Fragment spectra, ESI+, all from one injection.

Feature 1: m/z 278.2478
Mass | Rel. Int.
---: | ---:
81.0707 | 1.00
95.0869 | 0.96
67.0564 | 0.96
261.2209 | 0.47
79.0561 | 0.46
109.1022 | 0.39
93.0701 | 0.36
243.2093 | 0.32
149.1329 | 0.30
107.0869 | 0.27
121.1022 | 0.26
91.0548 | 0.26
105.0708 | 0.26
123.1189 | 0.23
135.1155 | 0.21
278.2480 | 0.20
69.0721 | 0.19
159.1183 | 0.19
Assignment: Neutral losses: NH3 to 261.2209, H2O + NH3 to 243.2093. Ion formula C18H32NO+; adduct and structure open. Another ion of the same compound would help confirm this. Retention 6.4 min.

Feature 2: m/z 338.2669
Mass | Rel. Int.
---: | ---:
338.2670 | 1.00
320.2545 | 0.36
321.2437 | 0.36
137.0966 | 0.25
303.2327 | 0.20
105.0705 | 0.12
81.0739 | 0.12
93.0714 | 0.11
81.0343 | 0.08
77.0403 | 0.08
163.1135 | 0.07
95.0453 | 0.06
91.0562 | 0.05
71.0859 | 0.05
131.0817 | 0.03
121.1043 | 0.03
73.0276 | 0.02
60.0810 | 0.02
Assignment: Assigned ions: 321.2437 C20H33O3+, 303.2327 C20H31O2+, 137.0966 C9H13O+, 105.0705 C8H9+, 81.0343 C5H5O+, 71.0859 C5H11+. Ion formula C20H36NO3+; adduct and structure open. Retention 6.2 min.

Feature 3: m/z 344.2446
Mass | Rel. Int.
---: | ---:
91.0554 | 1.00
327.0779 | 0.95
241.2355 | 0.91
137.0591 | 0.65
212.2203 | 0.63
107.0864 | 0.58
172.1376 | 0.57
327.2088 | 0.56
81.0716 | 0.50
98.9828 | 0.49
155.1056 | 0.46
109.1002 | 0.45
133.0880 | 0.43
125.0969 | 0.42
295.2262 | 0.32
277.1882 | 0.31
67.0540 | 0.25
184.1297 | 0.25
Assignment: Ion formula probably C18H34NO5+. This scan alone may not settle the call. Retention 6.3 min.

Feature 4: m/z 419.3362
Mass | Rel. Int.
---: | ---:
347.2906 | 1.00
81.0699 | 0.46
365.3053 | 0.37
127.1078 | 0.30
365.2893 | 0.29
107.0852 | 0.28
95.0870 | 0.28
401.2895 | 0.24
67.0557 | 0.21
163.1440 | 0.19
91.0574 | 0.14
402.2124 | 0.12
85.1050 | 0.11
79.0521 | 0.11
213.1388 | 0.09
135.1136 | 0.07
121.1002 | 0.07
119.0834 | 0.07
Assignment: Neutral losses: 3 H2O to 365.3053. Ion formula probably C23H47O6+. This scan alone may not settle the call. Retention 6.3 min.

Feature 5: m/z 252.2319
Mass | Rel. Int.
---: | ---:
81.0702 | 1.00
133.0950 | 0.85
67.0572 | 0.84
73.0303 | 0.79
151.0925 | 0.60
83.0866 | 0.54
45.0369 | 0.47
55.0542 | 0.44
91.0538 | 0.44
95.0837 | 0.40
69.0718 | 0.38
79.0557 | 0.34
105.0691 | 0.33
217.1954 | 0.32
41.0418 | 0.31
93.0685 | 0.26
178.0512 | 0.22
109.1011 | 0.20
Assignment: Neutral losses: H2O + NH3 to 217.1954. Ion formula probably C16H30NO+. Another ion of the same compound would help confirm this. Much of the strong signal is not assigned to this ion. Retention 6.2 min.

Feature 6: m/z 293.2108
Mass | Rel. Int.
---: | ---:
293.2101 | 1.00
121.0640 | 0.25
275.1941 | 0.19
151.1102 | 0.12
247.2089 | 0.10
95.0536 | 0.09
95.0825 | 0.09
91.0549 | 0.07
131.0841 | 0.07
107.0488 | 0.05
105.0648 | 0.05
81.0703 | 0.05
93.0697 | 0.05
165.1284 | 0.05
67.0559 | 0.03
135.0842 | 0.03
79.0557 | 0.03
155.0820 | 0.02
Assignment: Main product ions: 121.0640 C8H9O+, 107.0488 C7H7O+, 91.0549 C7H7+. Ion formula C18H29O3+; adduct and structure open. Retention 6.3 min.

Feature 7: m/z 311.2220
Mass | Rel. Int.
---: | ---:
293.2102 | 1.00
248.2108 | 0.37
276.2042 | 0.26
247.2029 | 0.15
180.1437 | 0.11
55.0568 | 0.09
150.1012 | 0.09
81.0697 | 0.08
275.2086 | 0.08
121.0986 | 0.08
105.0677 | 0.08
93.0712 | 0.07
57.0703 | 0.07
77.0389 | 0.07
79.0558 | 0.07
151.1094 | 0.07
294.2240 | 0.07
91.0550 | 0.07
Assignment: Neutral losses: H2O to 293.2102. Main product ions: 293.2102 C18H29O3+, 81.0697 C6H9+. Likely formula C18H30O4 ([M+H]+, ion C18H31O4+). Retention 6.3 min.

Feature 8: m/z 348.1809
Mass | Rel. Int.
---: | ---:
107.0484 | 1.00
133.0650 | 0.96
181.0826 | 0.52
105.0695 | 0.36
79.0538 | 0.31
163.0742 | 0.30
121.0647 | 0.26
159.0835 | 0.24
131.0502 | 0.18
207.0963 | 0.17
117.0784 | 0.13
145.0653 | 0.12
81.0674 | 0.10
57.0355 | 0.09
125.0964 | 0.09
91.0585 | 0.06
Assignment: Fragment formulas: 133.0650 C9H9O+, 107.0484 C7H7O+, 105.0695 C8H9+, 79.0538 C6H7+. Likely formula C19H22O5 ([M+NH4]+, ion C19H26NO5+). Retention 6.2 min.
Ranked candidates for C19H22O5 [M+NH4]+: OCC(O)COc1ccc(Cc2ccc(OCC3CO3)cc2)cc1: 0.09 | OCC(O)COc1ccccc1Cc1ccccc1OCC1CO1: 0.06 | OCC(O)COc1ccccc1Cc1ccc(OCC2CO2)cc1: 0.05 | none of these: 0.80

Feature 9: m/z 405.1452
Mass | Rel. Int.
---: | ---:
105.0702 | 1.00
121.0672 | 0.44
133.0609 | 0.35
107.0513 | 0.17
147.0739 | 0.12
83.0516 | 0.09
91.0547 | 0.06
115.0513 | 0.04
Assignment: Fragments with one fitting formula: 105.0702 C8H9+, 91.0547 C7H7+. Retention 6.3 min.

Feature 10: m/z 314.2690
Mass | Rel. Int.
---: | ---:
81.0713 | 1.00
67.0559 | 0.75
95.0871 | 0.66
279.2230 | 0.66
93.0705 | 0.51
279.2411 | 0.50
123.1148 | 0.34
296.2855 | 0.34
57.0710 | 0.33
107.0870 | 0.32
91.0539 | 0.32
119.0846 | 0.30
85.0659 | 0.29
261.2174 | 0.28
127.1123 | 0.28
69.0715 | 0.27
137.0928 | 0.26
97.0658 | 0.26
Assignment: Ion formula C18H36NO3+; adduct and structure open. This scan alone may not settle the call. Much of the strong signal is not assigned to this ion. Retention 6.2 min.

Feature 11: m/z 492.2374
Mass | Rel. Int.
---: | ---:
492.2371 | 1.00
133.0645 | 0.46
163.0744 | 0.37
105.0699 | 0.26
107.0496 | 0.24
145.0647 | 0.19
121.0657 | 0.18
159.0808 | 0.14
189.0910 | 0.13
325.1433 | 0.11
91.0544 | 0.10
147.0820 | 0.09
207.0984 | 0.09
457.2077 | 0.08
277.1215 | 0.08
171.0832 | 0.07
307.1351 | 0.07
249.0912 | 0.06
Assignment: Assigned ions: 163.0744 C10H11O2+, 133.0645 C9H9O+, 105.0699 C8H9+. Likely formula C29H30O6 ([M+NH4]+, ion C29H34NO6+). Retention 6.3 min.
Ranked candidates for C29H30O6 [M+NH4]+: c1ccc(OCC2CO2)c(Cc2cccc(Cc3ccccc3OCC3CO3)c2OCC2CO2)c1: 0.09 | CC(c1ccc(OCC2CO2)cc1)(c1ccc(OCC2CO2)cc1)c1ccc(OCC2CO2)cc1: 0.06 | c1cc(OCC2CO2)ccc1Cc1ccc(Cc2ccc(OCC3CO3)cc2)c(OCC2CO2)c1: 0.04 | none of these: 0.81

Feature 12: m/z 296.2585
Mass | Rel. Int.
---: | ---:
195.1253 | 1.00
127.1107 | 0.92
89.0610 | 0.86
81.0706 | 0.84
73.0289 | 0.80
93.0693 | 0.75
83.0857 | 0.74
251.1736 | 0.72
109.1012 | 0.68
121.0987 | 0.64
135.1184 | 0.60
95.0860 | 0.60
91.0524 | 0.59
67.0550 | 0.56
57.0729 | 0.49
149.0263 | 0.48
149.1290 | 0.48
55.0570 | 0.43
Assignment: Fragments with one fitting formula: 109.1012 C8H13+, 95.0860 C7H11+, 83.0857 C6H11+, 81.0706 C6H9+, 73.0289 C3H5O2+. Retention 6.2 min.

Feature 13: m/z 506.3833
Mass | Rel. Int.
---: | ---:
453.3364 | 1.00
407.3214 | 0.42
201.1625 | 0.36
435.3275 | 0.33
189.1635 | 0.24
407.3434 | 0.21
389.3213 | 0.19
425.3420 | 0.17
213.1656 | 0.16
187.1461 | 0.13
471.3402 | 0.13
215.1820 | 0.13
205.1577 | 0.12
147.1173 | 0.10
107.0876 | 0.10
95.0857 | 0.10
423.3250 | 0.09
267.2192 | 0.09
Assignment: Main product ions: 453.3364 C30H45O3+, 435.3275 C30H43O2+, 425.3420 C29H45O2+, 389.3213 C29H41+, 201.1625 C15H21+, 189.1635 C14H21+. Ion formula probably C30H52NO5+. Retention 6.3 min.

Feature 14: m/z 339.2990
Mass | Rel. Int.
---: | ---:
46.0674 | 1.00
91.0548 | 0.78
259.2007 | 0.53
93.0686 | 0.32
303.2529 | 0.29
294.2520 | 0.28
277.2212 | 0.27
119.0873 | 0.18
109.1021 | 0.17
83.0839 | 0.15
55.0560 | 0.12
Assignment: Fragments with one fitting formula: 109.1021 C8H13+, 91.0548 C7H7+. Often a marker: 91.0548 (benzyl or tropylium); isomers are possible. Retention 6.3 min.

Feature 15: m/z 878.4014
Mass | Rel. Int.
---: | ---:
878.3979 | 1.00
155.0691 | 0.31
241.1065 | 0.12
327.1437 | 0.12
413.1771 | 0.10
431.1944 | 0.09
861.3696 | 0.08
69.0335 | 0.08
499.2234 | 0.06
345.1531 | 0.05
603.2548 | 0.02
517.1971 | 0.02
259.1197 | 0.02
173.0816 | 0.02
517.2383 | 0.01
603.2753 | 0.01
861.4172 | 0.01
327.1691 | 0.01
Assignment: Assigned ions: 327.1437 C16H23O7+, 241.1065 C12H17O5+, 155.0691 C8H11O3+. Ion formula probably C40H64NO20+. Retention 6.3 min.

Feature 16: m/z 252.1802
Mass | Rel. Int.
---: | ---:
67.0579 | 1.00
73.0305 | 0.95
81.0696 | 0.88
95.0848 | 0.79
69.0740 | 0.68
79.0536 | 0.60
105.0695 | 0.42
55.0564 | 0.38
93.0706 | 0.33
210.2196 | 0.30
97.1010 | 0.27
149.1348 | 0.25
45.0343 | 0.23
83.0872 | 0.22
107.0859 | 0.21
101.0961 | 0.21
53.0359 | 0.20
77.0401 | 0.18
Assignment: Ion formula probably C11H26NO5+. This spectrum alone may not be enough to confirm it. Much of the strong signal is not assigned to this ion. Retention 6.2 min.

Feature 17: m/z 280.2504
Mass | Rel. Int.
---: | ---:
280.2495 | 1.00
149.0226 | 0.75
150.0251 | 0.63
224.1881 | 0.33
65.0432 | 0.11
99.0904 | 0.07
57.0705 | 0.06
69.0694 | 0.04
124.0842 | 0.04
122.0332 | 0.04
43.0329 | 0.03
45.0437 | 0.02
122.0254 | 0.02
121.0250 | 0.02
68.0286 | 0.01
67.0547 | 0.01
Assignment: Neutral losses: C4H8 to 224.1881. Main product ions: 224.1881 C11H22N5+, 69.0694 C5H9+, 57.0705 C4H9+. Ion formula probably C15H30N5+. Much of the strong signal is not assigned to this ion. Retention 6.2 min.

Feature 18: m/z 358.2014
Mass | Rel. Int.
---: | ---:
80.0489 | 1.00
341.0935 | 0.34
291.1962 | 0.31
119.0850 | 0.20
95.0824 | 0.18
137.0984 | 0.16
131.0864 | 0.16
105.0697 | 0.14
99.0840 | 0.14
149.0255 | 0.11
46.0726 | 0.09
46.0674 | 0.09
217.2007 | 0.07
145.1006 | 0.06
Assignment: Main product ions: 291.1962 C18H27O3+, 145.1006 C11H13+, 131.0864 C10H11+, 119.0850 C9H11+, 105.0697 C8H9+, 80.0489 C5H6N+. Ion formula probably C21H28NO4+. Retention 6.2 min.

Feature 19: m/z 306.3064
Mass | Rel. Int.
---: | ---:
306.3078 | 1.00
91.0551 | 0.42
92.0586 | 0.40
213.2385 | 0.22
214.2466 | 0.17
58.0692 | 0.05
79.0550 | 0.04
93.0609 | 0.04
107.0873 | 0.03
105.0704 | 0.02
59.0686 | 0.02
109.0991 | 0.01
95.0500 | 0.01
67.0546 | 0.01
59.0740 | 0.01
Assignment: Ion formula probably C21H38N+. The selected precursor is its M+2 isotope peak. Retention 6.3 min.

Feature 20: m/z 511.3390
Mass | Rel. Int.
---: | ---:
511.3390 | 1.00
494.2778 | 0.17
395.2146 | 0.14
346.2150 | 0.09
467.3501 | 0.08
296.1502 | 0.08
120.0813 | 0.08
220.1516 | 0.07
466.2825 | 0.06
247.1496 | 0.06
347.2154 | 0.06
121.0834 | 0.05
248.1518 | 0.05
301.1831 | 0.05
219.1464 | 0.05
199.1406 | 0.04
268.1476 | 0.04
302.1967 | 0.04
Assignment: Neutral losses: CO2 to 467.3501, C2H7N to 466.2825. Fragments with one fitting formula: 120.0813 C8H10N+. Often a marker: 120.0813 (phenylalanine immonium); isomers are possible. Retention 6.3 min.

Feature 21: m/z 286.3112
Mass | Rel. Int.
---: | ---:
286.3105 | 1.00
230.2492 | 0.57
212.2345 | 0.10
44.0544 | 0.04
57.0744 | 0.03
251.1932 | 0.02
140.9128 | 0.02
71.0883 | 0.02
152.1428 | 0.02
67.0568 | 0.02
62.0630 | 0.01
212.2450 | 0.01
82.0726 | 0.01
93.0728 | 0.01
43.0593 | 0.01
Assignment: Neutral losses: C4H8 to 230.2492. Formula candidates: C18H40NO+ (score 0.37, explains 34%). Retention 6.2 min.

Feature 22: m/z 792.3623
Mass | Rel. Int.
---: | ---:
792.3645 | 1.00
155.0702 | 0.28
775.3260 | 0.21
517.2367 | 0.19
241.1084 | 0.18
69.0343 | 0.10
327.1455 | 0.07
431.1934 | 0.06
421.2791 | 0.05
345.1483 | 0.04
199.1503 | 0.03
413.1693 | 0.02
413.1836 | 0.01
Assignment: Fragments: 421.2791 C21H41O8+, 345.1483 C23H21O3+, 327.1455 C16H23O7+, 241.1084 C12H17O5+, 155.0702 C8H11O3+, 69.0343 C4H5O+. Ion formula probably C36H58NO18+. Retention 6.2 min.

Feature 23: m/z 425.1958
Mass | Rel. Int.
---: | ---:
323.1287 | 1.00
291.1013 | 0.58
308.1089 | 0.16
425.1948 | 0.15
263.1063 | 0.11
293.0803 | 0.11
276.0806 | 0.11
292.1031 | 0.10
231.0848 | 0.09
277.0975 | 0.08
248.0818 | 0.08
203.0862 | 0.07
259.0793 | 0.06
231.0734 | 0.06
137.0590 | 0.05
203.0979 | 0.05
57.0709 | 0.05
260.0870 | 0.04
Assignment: Assigned ions: 323.1287 C20H19O4+, 291.1013 C19H15O3+. Likely formula C25H28O6 ([M+H]+, ion C25H29O6+). Retention 6.2 min.

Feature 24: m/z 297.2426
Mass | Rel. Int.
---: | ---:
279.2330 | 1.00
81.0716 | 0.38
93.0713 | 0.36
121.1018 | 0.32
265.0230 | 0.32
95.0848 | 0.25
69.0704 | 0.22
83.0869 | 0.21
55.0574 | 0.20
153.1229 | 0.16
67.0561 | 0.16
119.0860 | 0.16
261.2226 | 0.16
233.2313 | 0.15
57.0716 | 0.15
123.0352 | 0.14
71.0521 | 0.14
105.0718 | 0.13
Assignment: Neutral losses: H2O to 279.2330, 2 H2O to 261.2226. Fragments: 279.2330 C18H31O2+, 121.1018 C9H13+. Ion formula C18H33O3+; adduct and structure open. Retention 6.3 min.

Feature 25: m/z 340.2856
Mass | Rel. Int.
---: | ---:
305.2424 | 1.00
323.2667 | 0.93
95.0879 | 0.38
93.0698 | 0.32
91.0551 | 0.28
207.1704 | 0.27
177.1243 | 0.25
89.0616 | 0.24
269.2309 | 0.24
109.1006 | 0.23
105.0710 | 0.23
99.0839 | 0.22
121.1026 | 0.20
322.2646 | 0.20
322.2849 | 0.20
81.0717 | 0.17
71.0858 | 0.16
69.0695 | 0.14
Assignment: Fragments: 109.1006 C8H13+, 93.0698 C7H9+, 91.0551 C7H7+. Ion formula C20H38NO3+; adduct and structure open. Much of the strong signal is not assigned to this ion. Retention 6.2 min.

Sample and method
Source given for the study: unidentified soil organisms
Acquired on: TripleTOF 5600
Study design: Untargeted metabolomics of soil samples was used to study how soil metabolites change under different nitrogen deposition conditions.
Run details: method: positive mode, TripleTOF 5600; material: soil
Data set: Nitrogen deposition soil samples
MassIVE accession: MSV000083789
